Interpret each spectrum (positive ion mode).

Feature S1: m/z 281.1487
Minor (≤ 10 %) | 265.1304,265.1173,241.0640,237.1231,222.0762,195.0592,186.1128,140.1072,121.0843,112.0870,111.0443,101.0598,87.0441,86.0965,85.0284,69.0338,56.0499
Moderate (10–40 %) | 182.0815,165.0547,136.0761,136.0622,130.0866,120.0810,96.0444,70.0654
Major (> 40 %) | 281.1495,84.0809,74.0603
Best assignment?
Ion formula probably C14H21N2O4+. Estimated probability 0.56. Retention time: 0.5 min.
Peak formulas, by exact mass: 56.0499 = C3H6N+; 69.0338 = C4H5O+; 70.0654 = C4H8N+; 74.0603 = C3H8NO+; 84.0809 = C5H10N+; 85.0284 = C4H5O2+; 86.0965 = C5H12N+; 87.0441 = C4H7O2+; 96.0444 = C5H6NO+; 101.0598 = C5H9O2+; 111.0443 = C6H7O2+; 120.0810 = C8H10N+; 130.0866 = C6H12NO2+; 136.0761 = C8H10NO+; 140.1072 = C8H14NO+; 165.0547 = C9H9O3+; 182.0815 = C9H12NO3+ (C5H9NO lost); 186.1128 = C9H16NO3+ (C5H5NO lost); 222.0762 = C11H12NO4+ (C3H9N lost); 237.1231 = C12H17N2O3+ (C2H4O lost); 281.1495 = precursor

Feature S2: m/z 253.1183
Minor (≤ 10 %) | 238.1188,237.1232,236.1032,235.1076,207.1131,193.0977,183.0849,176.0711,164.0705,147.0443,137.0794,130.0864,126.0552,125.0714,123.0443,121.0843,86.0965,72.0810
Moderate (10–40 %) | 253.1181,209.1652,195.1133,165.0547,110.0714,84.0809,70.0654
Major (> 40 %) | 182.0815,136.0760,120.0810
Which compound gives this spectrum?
[M+H]+ of C12H16N2O4; a weak lead is H-Beta-Ala-Tyr-OH, NCCC(=O)NC(Cc1ccc(O)cc1)C(=O)O or something close to it. Class: Carboxylic acids and derivatives. Estimated probability 0.51. Retention time: 0.4 min.
Peak formulas, by exact mass: 70.0654 = C4H8N+; 72.0810 = C4H10N+; 84.0809 = C5H10N+; 86.0965 = C5H12N+; 120.0810 = C8H10N+; 123.0443 = C7H7O2+; 125.0714 = C6H9N2O+; 126.0552 = C6H8NO2+; 130.0864 = C6H12NO2+; 136.0760 = C8H10NO+; 147.0443 = C9H7O2+; 164.0705 = C9H10NO2+ (C3H7NO2 lost); 165.0547 = C9H9O3+ (C3H8N2O lost); 176.0711 = C10H10NO2+ (C2H7NO2 lost); 182.0815 = C9H12NO3+ (C3H5NO lost); 193.0977 = C10H13N2O2+ (C2H4O2 lost); 195.1133 = C10H15N2O2+ (C2H2O2 lost); 207.1131 = C11H15N2O2+ (CH2O2 lost); 235.1076 = C12H15N2O3+ (H2O lost); 253.1181 = precursor
Possible structures for C12H16N2O4 [M+H]+ (probability): CC(N)C(=O)NC(Cc1ccc(O)cc1)C(=O)O, p=30%; CNCC(=O)NC(Cc1ccc(O)cc1)C(=O)O, p=8%; H-Beta-Ala-Tyr-OH, NCCC(=O)NC(Cc1ccc(O)cc1)C(=O)O, p=5%; none of these, p=57%

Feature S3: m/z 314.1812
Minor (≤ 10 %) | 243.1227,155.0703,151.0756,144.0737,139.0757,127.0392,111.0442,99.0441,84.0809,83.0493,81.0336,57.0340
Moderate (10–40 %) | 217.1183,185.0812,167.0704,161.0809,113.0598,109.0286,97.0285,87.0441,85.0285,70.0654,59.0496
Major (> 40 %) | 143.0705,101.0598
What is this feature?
Ion C12H28NO8+, likely [M+NH4]+ of C12H24O8; structure open. Estimated probability 0.81. Retention time: 0.4 min.
Peak formulas, by exact mass: 57.0340 = C3H5O+; 59.0496 = C3H7O+; 81.0336 = C5H5O+; 83.0493 = C5H7O+; 85.0285 = C4H5O2+; 87.0441 = C4H7O2+; 97.0285 = C5H5O2+; 99.0441 = C5H7O2+; 101.0598 = C5H9O2+; 109.0286 = C6H5O2+; 111.0442 = C6H7O2+; 113.0598 = C6H9O2+; 127.0392 = C6H7O3+; 139.0757 = C8H11O2+; 143.0705 = C7H11O3+; 151.0756 = C9H11O2+; 155.0703 = C8H11O3+; 161.0809 = C7H13O4+; 167.0704 = C9H11O3+; 185.0812 = C9H13O4+; 243.1227 = C12H19O5+ (H9NO3 lost)

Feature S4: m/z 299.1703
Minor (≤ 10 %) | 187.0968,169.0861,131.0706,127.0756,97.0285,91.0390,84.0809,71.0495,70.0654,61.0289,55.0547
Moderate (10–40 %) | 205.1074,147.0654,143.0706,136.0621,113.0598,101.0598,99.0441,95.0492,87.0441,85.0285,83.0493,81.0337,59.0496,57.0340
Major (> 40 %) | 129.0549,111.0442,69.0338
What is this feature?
Ion formula probably C12H27O8+. Estimated probability 0.78. Retention time: 0.4 min.
Peak formulas, by exact mass: 55.0547 = C4H7+; 57.0340 = C3H5O+; 59.0496 = C3H7O+; 61.0289 = C2H5O2+; 69.0338 = C4H5O+; 71.0495 = C4H7O+; 81.0337 = C5H5O+; 83.0493 = C5H7O+; 85.0285 = C4H5O2+; 87.0441 = C4H7O2+; 91.0390 = C3H7O3+; 95.0492 = C6H7O+; 97.0285 = C5H5O2+; 99.0441 = C5H7O2+; 101.0598 = C5H9O2+; 111.0442 = C6H7O2+; 113.0598 = C6H9O2+; 127.0756 = C7H11O2+; 129.0549 = C6H9O3+; 131.0706 = C6H11O3+; 143.0706 = C7H11O3+; 147.0654 = C6H11O4+; 169.0861 = C9H13O3+; 187.0968 = C9H15O4+; 205.1074 = C9H17O5+ (C3H10O3 lost)

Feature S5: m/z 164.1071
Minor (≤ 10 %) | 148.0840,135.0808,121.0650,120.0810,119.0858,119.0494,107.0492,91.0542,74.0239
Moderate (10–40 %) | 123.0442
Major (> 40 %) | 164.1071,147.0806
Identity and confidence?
Ion C10H14NO+, likely [M+H]+ of C10H13NO; structure open. Class: Tetrahydroisoquinolines. Estimated probability 0.86. Retention time: 0.4 min.
Peak formulas, by exact mass: 91.0542 = C7H7+ (C3H7NO lost); 107.0492 = C7H7O+ (C3H7N lost); 119.0494 = C8H7O+ (C2H7N lost); 119.0858 = C9H11+ (CH3NO lost); 120.0810 = C8H10N+ (C2H4O lost); 121.0650 = C8H9O+ (C2H5N lost); 135.0808 = C9H11O+ (CH3N lost); 147.0806 = C10H11O+ (NH3 lost); 164.1071 = precursor
Possible structures for C10H13NO [M+H]+ (probability): 2,3,4,5-tetrahydro-1H-3-benzazepin-7-ol, Oc1ccc2c(c1)CCNCC2, p=6%; 1-methyl-1,2,3,4-tetrahydroisoquinolin-6-ol, CC1NCCc2cc(O)ccc21, p=6%; 3-methyl-1,2,3,4-tetrahydroisoquinolin-8-ol, CC1Cc2cccc(O)c2CN1, p=4%; none of these, p=84%

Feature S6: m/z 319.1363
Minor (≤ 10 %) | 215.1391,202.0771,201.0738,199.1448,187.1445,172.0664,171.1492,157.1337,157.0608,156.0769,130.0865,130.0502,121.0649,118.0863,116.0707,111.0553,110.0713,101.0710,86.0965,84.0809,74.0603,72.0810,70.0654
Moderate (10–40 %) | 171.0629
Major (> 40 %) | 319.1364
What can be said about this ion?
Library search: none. No formula scored well. Small ions: 171.1492 C9H19N2O+, 157.1337 C8H17N2O+, 157.0608 C6H9N2O3+, 156.0769 C6H10N3O2+, 130.0865 C6H12NO2+, 111.0553 C5H7N2O+, 86.0965 C5H12N+, 84.0809 C5H10N+, 74.0603 C3H8NO+, 72.0810 C4H10N+, 70.0654 C4H8N+. Retention time: 0.4 min.

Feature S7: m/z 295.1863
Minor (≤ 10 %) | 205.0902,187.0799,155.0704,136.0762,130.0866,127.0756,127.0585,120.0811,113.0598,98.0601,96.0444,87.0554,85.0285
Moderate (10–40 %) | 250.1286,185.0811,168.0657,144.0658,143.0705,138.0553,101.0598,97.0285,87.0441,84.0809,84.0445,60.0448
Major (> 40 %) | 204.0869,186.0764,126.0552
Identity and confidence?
Ion C12H27N2O6+, likely [M+NH4]+ of C12H23NO6; structure open. Class: Organooxygen compounds. Estimated probability 0.91. Retention time: 0.4 min.
Peak formulas, by exact mass: 60.0448 = C2H6NO+; 84.0445 = C4H6NO+; 84.0809 = C5H10N+; 85.0285 = C4H5O2+; 87.0441 = C4H7O2+; 87.0554 = C3H7N2O+; 96.0444 = C5H6NO+; 97.0285 = C5H5O2+; 98.0601 = C5H8NO+; 101.0598 = C5H9O2+; 113.0598 = C6H9O2+; 120.0811 = C8H10N+; 126.0552 = C6H8NO2+; 127.0756 = C7H11O2+; 130.0866 = C6H12NO2+; 136.0762 = C8H10NO+; 138.0553 = C7H8NO2+; 143.0705 = C7H11O3+; 144.0658 = C6H10NO3+; 155.0704 = C8H11O3+; 185.0811 = C9H13O4+; 250.1286 = C10H20NO6+ (C2H7N lost)
Possible structures for C12H23NO6 [M+NH4]+ (probability): CCC(C)OC1OC(CO)C(O)C(O)C1NC(C)=O, p=9%; CCCCOC1OC(CO)C(O)C(O)C1NC(C)=O, p=9%; tert-Butyl 2-acetamido-2-deoxy-b-glucopyranoside, CC(=O)NC1C(OC(C)(C)C)OC(CO)C(O)C1O, p=9%; none of these, p=73%

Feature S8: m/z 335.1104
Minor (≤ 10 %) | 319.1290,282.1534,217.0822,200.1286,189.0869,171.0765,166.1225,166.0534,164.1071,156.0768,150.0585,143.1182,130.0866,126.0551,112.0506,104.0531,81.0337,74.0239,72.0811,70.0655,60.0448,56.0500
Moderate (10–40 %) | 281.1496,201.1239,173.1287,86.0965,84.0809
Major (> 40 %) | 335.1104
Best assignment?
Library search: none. No formula scored well. Small ions: 173.1287 C8H17N2O2+, 171.0765 C7H11N2O3+, 164.1071 C10H14NO+, 156.0768 C6H10N3O2+, 143.1182 C7H15N2O+, 130.0866 C6H12NO2+, 126.0551 C6H8NO2+, 112.0506 C4H6N3O+, 86.0965 C5H12N+, 84.0809 C5H10N+, 81.0337 C5H5O+, 74.0239 C2H4NO2+, 72.0811 C4H10N+, 70.0655 C4H8N+, 60.0448 C2H6NO+, 56.0500 C3H6N+. Retention time: 0.4 min.
